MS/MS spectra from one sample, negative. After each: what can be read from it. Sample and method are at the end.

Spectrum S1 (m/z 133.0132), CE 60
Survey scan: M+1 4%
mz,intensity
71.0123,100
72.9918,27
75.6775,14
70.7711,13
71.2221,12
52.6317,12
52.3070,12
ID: Mass differences fit C2H4O2 to 72.9918. Tentative composition C4H5O5-. Some main peaks are unassigned, so the spectrum may be mixed. RT = 111 s

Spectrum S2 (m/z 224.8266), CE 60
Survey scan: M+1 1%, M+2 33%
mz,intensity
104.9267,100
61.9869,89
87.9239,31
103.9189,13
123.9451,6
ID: Reads as inorganic or metal-containing ion. Confidence 0.80. RT = 119 s

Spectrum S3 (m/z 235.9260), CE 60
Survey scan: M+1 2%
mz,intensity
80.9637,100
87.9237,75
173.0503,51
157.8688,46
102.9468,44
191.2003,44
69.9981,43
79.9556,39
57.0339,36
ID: Reads as inorganic or metal-containing ion. Confidence 0.80. RT = 123 s

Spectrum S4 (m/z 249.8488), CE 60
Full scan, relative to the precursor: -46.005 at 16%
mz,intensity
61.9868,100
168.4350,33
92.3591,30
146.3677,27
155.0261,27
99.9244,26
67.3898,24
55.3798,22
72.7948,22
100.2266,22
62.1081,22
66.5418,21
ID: Reads as inorganic or metal-containing ion. This scan alone may not settle the call. Confidence 0.78. RT = 108 s

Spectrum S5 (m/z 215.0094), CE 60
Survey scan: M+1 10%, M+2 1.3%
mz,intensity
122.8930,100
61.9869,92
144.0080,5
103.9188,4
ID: Reads as inorganic or metal-containing ion. Confidence 0.80. RT = 115 s

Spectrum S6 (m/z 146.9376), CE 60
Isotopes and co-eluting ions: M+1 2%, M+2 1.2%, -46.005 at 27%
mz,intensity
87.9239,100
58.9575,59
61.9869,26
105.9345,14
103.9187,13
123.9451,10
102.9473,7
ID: Reads as inorganic or metal-containing ion. Confidence 0.80. RT = 121 s

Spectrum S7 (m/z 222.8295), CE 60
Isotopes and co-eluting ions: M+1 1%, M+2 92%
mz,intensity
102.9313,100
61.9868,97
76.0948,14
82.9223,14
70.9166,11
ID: Reads as inorganic or metal-containing ion. This scan alone may not settle the call. Confidence 0.78. RT = 119 s

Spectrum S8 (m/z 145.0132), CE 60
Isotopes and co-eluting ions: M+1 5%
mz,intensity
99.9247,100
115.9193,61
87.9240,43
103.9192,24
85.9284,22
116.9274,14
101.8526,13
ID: Reads as inorganic or metal-containing ion. Confidence 0.80. RT = 123 s

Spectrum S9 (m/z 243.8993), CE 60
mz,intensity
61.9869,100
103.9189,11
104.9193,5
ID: Reads as inorganic or metal-containing ion. This scan alone may not settle the call. Confidence 0.78. RT = 117 s

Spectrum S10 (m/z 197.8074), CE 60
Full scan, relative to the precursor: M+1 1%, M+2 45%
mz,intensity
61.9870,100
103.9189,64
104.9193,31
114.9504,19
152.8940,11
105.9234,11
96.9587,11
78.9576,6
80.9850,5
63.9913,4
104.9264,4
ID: Reads as inorganic or metal-containing ion. Confidence 0.80. RT = 117 s

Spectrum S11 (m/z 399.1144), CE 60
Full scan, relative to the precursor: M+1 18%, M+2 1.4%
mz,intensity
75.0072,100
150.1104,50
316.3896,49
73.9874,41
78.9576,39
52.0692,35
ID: Composition C14H23O13-; not identified further. This scan alone may not settle the call. Some main peaks are unassigned, so the spectrum may be mixed. RT = 130 s

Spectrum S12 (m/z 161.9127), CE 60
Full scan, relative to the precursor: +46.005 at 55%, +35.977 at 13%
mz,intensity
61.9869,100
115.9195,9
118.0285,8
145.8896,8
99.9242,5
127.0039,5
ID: Reads as inorganic or metal-containing ion. Confidence 0.80. RT = 113 s

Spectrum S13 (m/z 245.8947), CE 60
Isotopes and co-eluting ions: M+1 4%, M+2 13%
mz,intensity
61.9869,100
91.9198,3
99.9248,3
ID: Reads as inorganic or metal-containing ion. This scan alone may not settle the call. Confidence 0.78. RT = 104 s

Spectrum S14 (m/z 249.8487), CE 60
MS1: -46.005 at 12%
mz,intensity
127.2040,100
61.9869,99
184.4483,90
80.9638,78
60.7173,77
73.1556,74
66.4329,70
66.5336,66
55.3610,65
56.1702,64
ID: Reads as inorganic or metal-containing ion. This scan alone may not settle the call. Confidence 0.78. RT = 121 s

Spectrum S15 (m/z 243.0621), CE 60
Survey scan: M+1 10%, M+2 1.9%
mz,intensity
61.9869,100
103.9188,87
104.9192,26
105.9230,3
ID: Reads as inorganic or metal-containing ion. Confidence 0.80. RT = 128 s

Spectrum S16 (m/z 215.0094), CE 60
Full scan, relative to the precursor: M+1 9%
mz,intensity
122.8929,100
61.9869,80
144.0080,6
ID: Reads as inorganic or metal-containing ion. Confidence 0.80. RT = 127 s

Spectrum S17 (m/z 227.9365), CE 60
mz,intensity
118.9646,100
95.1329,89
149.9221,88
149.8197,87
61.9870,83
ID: Reads as inorganic or metal-containing ion. Confidence 0.65. RT = 126 s

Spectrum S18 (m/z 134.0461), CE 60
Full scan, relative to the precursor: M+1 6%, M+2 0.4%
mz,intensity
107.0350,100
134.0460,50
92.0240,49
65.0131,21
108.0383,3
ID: Mass differences fit HCN to 107.0350. Tentative composition C4H8NO4-. This scan alone may not settle the call. Confidence 0.88. RT = 128 s

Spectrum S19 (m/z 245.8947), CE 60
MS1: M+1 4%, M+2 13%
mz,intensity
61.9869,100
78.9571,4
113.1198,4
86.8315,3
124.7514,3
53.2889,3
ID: Reads as inorganic or metal-containing ion. This scan alone may not settle the call. Confidence 0.78. RT = 117 s

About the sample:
Species: Rattus norvegicus
Mass spectrometer: Thermo Q Exactive Orbitrap
Sample metadata: treatment: normal saline (control); material: feces; health: healthy control; sample source: normal saline; chromatography: Reversed phase; ACQUITY UPLC HSS T3 (100 x 2.1mm, 1.8um); duration: 2 weeks
Study: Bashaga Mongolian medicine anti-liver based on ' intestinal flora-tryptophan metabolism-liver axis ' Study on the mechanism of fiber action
